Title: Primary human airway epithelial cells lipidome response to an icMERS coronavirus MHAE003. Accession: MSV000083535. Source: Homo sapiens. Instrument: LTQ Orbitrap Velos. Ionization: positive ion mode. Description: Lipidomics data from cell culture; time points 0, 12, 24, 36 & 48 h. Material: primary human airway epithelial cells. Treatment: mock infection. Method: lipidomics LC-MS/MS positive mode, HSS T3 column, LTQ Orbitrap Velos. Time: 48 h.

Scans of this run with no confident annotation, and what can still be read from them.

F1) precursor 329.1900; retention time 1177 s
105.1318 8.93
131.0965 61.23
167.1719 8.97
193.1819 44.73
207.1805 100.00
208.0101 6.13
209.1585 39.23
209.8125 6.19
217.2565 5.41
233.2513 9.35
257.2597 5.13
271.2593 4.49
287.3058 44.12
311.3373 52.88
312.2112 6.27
Ion formula probably C24H25O+. A better scan would help confirm this. Much of the strong signal is not assigned to this ion.

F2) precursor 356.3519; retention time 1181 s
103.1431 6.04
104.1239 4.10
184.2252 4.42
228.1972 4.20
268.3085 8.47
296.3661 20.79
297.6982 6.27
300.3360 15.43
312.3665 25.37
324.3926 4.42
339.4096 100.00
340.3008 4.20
The ion is C22H46NO2+. Much of the strong signal is not assigned to this ion.

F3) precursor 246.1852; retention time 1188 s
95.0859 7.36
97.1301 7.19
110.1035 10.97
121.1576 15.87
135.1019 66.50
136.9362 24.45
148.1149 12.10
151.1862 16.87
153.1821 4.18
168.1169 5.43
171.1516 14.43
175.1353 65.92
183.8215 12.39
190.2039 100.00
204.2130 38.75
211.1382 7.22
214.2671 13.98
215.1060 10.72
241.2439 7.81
By mass alone: 95.0859 C7H11+. No formula scored well. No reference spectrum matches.

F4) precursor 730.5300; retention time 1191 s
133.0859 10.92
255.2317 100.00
[M+NH4]+ of C36H72O13; probably CCCCCCCCCCCCCC(=O)OCCOCCOCCOCCOCCOCCOCCOCCOCCOCCOCCO or a near isomer. Likely class: Fatty Acyls. (p = 0.76).
Peak assignments: 255.2317 C16H31O2+; 133.0859 C6H13O3+
Possible structures for C36H72O13 [M+NH4]+ (probability): CCCCCCCCCCCCCC(=O)OCCOCCOCCOCCOCCOCCOCCOCCOCCOCCOCCO, p=76%; other, p=24%

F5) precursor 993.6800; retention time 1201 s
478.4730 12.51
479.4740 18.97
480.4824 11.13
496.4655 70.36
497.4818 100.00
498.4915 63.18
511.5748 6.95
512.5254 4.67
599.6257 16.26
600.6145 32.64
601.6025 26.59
Ion formula probably C48H101N2O14P2+. What was isolated is the M+2 isotope of that ion. (p = 0.72)

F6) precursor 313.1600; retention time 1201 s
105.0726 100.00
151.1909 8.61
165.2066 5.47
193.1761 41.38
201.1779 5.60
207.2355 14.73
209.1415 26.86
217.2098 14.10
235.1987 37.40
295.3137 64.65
The ion is C23H21O+. A better scan would help confirm this. Much of the strong signal is not assigned to this ion.

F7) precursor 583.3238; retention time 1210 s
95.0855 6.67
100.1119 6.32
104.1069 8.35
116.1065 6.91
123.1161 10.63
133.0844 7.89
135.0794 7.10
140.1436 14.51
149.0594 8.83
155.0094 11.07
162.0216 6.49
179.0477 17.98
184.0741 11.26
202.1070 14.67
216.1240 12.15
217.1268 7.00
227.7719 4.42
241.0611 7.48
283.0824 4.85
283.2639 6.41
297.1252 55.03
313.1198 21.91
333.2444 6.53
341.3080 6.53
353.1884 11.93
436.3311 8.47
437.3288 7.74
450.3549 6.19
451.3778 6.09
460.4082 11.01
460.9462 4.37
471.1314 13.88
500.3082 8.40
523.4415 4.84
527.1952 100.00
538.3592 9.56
By mass alone: 140.1436 C9H18N+, 123.1161 C9H15+, 104.1069 C5H14NO+, 100.1119 C6H14N+, 95.0855 C7H11+. No formula scored well. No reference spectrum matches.

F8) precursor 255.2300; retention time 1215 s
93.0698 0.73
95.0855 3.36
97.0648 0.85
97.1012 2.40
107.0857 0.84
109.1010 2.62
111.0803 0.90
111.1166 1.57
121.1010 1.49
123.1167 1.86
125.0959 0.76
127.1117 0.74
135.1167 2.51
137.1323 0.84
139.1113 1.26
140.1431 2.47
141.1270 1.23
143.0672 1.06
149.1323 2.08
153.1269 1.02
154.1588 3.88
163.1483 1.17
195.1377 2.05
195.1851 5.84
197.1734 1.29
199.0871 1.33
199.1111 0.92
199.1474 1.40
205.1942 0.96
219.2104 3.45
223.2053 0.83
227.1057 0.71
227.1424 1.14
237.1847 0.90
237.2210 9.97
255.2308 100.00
Ion C16H31O2+, likely [M+H]+ of C16H30O2; structure open. (p = 0.73).
Peak assignments: 255.2308 precursor; 237.2210 C16H29O+; 223.2053 C15H27O+; 219.2104 C16H27+; 205.1942 C15H25+; 153.1269 C10H17O+; 141.1270 C9H17O+; 139.1113 C9H15O+; 137.1323 C10H17+; 135.1167 C10H15+; 127.1117 C8H15O+; 125.0959 C8H13O+; 123.1167 C9H15+; 121.1010 C9H13+; 111.1166 C8H15+; 111.0803 C7H11O+; 109.1010 C8H13+; 107.0857 C8H11+; 97.1012 C7H13+; 97.0648 C6H9O+; 95.0855 C7H11+; 93.0698 C7H9+

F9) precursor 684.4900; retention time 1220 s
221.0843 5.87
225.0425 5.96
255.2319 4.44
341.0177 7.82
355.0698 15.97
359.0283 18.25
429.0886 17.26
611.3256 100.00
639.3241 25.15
Likely siloxane background ion. (p = 0.95)

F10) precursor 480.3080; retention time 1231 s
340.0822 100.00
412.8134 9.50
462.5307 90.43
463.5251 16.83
Ion formula probably C23H47NO7P+. A better scan would help confirm this. Much of the strong signal is not assigned to this ion.

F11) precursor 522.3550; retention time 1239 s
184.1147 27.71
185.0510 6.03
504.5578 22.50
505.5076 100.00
The ion is C26H53NO7P+. A better scan would help confirm this. Much of the strong signal is not assigned to this ion.

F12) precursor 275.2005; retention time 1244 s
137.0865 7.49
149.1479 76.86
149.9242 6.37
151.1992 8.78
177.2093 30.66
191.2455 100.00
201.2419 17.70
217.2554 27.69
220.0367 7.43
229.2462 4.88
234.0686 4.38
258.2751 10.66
The ion is C18H27O2+. A better scan would help confirm this. Much of the strong signal is not assigned to this ion.

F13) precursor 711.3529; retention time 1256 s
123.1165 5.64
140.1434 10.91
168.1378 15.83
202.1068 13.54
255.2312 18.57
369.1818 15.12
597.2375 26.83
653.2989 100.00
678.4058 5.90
By mass alone: 140.1434 C9H18N+, 123.1165 C9H15+. No formula scored well. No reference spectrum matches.

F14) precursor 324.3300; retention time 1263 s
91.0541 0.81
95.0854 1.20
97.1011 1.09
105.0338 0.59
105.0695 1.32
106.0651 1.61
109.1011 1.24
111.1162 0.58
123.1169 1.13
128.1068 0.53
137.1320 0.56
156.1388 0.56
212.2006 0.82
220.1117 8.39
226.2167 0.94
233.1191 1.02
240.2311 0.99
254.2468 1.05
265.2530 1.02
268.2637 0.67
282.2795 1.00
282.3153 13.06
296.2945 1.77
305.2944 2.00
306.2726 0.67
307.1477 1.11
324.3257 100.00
By mass alone: 123.1169 C9H15+, 109.1011 C8H13+, 106.0651 C7H8N+, 105.0695 C8H9+, 97.1011 C7H13+, 95.0854 C7H11+, 91.0541 C7H7+. No formula scored well. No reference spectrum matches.

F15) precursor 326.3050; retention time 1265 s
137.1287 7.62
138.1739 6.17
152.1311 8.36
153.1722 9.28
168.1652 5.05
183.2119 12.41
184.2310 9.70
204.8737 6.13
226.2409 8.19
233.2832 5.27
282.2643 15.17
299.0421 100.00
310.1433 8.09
The ion is C20H40NO2+. Much of the strong signal is not assigned to this ion.

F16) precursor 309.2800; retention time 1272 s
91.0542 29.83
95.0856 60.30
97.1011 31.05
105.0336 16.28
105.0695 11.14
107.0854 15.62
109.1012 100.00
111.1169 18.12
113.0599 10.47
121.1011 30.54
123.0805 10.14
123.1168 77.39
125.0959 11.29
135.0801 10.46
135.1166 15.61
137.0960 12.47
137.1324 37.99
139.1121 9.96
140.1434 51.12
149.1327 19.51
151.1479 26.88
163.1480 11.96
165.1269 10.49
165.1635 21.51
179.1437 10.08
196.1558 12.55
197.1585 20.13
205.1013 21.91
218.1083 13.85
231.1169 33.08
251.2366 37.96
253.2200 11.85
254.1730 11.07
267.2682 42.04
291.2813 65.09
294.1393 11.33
By mass alone: 165.1635 C12H21+, 163.1480 C12H19+, 151.1479 C11H19+, 149.1327 C11H17+, 139.1121 C9H15O+, 137.1324 C10H17+, 135.1166 C10H15+, 123.1168 C9H15+, 121.1011 C9H13+, 111.1169 C8H15+, 109.1012 C8H13+, 107.0854 C8H11+, 105.0695 C8H9+, 97.1011 C7H13+, 95.0856 C7H11+, 91.0542 C7H7+. No formula scored well. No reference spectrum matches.
